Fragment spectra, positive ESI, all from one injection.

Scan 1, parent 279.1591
99.891[7] 130.876[6] 149.023[100](C8H5O3+) 186.940[7]
Annotation?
Ion C16H23O4+, likely [M+H]+ of C16H22O4; structure open. Class: Benzene and substituted derivatives. Confidence 0.78. Elutes at 2472 s.
Possible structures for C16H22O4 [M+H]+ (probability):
  Dibutyl phthalate, CCCCOC(=O)c1ccccc1C(=O)OCCCC (30%)
  Diisobutyl phthalate, CC(C)COC(=O)c1ccccc1C(=O)OCC(C)C (8%)
  Octyl hydrogen phthalate, CCCCCCCCOC(=O)c1ccccc1C(=O)O (7%)
  2-Methyl butyl propyl phthalate, CCCOC(=O)c1ccccc1C(=O)OCC(C)CC (3%)
  none of these (52%)

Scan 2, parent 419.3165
91.039[4](C3H7O3+) 95.085[6](C7H11+) 116.968[5] 149.024[100](C8H5O3+) 149.881[5] 261.992[4] 277.127[4] 317.699[4] 321.106[4] 337.661[5]
Identity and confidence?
Ion C26H43O4+, likely [M+H]+ of C26H42O4; structure open. Class: Benzene and substituted derivatives. This scan alone may not settle the call. Confidence 0.73. Elutes at 2486 s.
Possible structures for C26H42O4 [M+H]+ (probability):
  Diisononyl phthalate, CC(C)CCCCCCOC(=O)c1ccccc1C(=O)OCCCCCCC(C)C (24%)
  Octyl decyl phthalate, CCCCCCCCCCOC(=O)c1ccccc1C(=O)OCCCCCCCC (4%)
  2-O-(5-methylhexyl) 1-O-undecyl benzene-1,2-dicarboxylate, CCCCCCCCCCCOC(=O)c1ccccc1C(=O)OCCCCC(C)C (4%)
  1-O-dodecyl 2-O-(4-methylpentyl) benzene-1,2-dicarboxylate, CCCCCCCCCCCCOC(=O)c1ccccc1C(=O)OCCCC(C)C (3%)
  Dinonyl phthalate, CCCCCCCCCOC(=O)c1ccccc1C(=O)OCCCCCCCCC (3%)
  none of these (62%)

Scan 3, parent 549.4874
93.070[6](C7H9+) 95.085[25](C7H11+) 97.101[12](C7H13+) 107.086[4](C8H11+) 109.101[24](C8H13+) 111.116[8](C8H15+) 121.101[17](C9H13+) 123.117[15](C9H15+) 135.117[19](C10H15+) 137.132[8](C10H17+) 139.112[4](C9H15O+) 149.132[7](C11H17+) 209.191[6](C14H25O+) 219.211[7](C16H27+) 237.223[10] 239.236[9](C16H31O+) 442.688[4] 549.487[100](precursor)
What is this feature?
Ion C35H65O4+, likely [M+H-H2O]+ of C35H66O5; structure open. Confidence 0.89. Elutes at 2496 s.

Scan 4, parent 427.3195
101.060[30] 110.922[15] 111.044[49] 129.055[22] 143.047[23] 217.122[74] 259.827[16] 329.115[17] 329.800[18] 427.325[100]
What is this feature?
Tentative formulas, best first: C28H43O3+ (55% of fragment height). By mass alone: 129.055 C6H9O3+, 111.044 C6H7O2+, 101.060 C5H9O2+. Elutes at 2500 s.

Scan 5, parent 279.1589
126.895[6] 131.005[8] 149.023[100](C8H5O3+) 205.824[8]
Which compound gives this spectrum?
Ion C16H23O4+, likely [M+H]+ of C16H22O4; structure open. Confidence 0.80. Elutes at 2534 s.
Possible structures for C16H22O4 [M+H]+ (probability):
  Dibutyl phthalate, CCCCOC(=O)c1ccccc1C(=O)OCCCC (30%)
  Diisobutyl phthalate, CC(C)COC(=O)c1ccccc1C(=O)OCC(C)C (7%)
  Octyl hydrogen phthalate, CCCCCCCCOC(=O)c1ccccc1C(=O)O (7%)
  none of these (56%)

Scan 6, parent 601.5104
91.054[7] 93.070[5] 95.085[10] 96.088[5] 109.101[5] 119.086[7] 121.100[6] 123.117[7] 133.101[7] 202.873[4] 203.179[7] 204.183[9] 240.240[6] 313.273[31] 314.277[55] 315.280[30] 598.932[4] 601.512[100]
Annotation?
By mass alone: 133.101 C10H13+, 123.117 C9H15+, 121.100 C9H13+, 119.086 C9H11+, 109.101 C8H13+, 95.085 C7H11+, 93.070 C7H9+, 91.054 C7H7+. Elutes at 2578 s.

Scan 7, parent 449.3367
95.085[58](C7H11+) 97.101[36](C7H13+) 109.101[88](C8H13+) 111.118[33](C8H15+) 123.116[100](C9H15+) 137.134[34] 150.026[40] 158.805[24] 163.147[29](C12H19+) 226.951[24] 329.242[45](C17H33N2O4+) 335.235[24] 367.089[22] 383.367[31] 436.431[23]
Annotation?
Ion formula probably C26H45N2O4+. Confidence 0.86. Elutes at 2596 s.

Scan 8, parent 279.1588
94.122[8] 106.935[7] 111.129[7] 118.872[7] 121.070[8] 149.023[100](C8H5O3+) 155.866[7] 160.051[7] 256.801[8] 261.223[9] 271.976[8] 274.698[7]
Identity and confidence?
Ion C16H23O4+, likely [M+H]+ of C16H22O4; structure open. Class: Benzene and substituted derivatives. Confidence 0.86. Elutes at 2597 s.
Possible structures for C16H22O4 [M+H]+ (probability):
  Octyl hydrogen phthalate, CCCCCCCCOC(=O)c1ccccc1C(=O)O (13%)
  Diisobutyl phthalate, CC(C)COC(=O)c1ccccc1C(=O)OCC(C)C (5%)
  Dibutyl phthalate, CCCCOC(=O)c1ccccc1C(=O)OCCCC (5%)
  none of these (77%)

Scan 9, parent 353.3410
95.085[55](C7H11+) 109.101[100](C8H13+) 111.116[48](C8H15+) 128.953[51] 149.934[33] 231.897[35] 274.060[32] 285.279[100](C18H37O2+ loss of C5H8) 351.231[34]
What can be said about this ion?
Ion formula probably C23H45O2+. Confidence 0.74. Elutes at 2598 s.

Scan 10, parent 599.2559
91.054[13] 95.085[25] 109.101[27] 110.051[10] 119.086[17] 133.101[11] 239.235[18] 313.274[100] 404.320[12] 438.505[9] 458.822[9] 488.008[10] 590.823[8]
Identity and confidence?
Tentative formulas, best first: C25H43O16+ (58% of fragment height). By mass alone: 133.101 C10H13+, 119.086 C9H11+, 109.101 C8H13+, 95.085 C7H11+, 91.054 C7H7+. Elutes at 2618 s.

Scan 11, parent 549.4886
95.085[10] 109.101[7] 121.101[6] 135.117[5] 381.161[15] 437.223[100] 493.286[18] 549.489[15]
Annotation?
Ion formula C35H65O4+; adduct and structure open. This scan alone may not settle the call. Some main peaks are unassigned, so the spectrum may be mixed. Elutes at 2625 s.

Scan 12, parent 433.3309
98.984[10] 149.023[100](C8H5O3+) 149.060[5](C9H9O2+)
Identity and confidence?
Ion C27H45O4+, likely [M+H]+ of C27H44O4; structure open. Confidence 0.75. Elutes at 2629 s.
Possible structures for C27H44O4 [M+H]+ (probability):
  2-O-decyl 1-O-nonyl benzene-1,2-dicarboxylate, CCCCCCCCCCOC(=O)c1ccccc1C(=O)OCCCCCCCCC (10%)
  none of these (90%)

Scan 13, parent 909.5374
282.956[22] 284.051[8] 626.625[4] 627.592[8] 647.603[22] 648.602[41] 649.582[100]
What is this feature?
Tentatively the lipid PI 38:5 (C47H81O13P, [M+Na]+). What was isolated is the M+2 isotope of that ion. Confidence 0.70. Elutes at 2635 s.

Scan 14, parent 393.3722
137.081[5] 165.127[7](C11H17O+) 179.075[9] 221.137[6] 225.161[6] 235.183[6] 239.161[11] 249.215[8] 253.203[8] 267.199[11] 281.298[15] 295.276[9] 309.289[19] 323.301[9] 337.407[10] 357.316[11] 375.363[100](C26H47O+ loss of H2O) 376.399[13]
What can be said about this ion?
Ion C26H49O2+, likely [M+H]+ of C26H48O2; structure open. Confidence 0.79. Elutes at 2641 s.

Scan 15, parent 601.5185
93.069[14](C7H9+) 95.085[62](C7H11+) 97.101[21](C7H13+) 107.085[13](C8H11+) 109.101[40](C8H13+) 111.117[10](C8H15+) 121.101[30](C9H13+) 123.117[19](C9H15+) 133.101[10](C10H13+) 135.117[28](C10H15+) 137.132[11](C10H17+) 149.133[18](C11H17+) 154.120[10] 163.148[12](C12H19+) 247.242[9](C18H31+) 263.238[15](C18H31O+) 265.253[21](C18H33O+) 601.520[100](precursor)
What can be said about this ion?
Ion C39H69O4+, likely [M+H-H2O]+ of C39H70O5; structure open. Confidence 0.83. Elutes at 2652 s.

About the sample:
Sample origin: Homo sapiens
MS platform: LTQ Orbitrap Velos
Study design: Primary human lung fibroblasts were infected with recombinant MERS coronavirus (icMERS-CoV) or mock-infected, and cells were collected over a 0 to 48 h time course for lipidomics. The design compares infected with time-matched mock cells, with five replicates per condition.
Material: primary lung fibroblasts
Treatment: icMERS-CoV infection
Method: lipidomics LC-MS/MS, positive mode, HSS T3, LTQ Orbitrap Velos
Time: 24 h
Data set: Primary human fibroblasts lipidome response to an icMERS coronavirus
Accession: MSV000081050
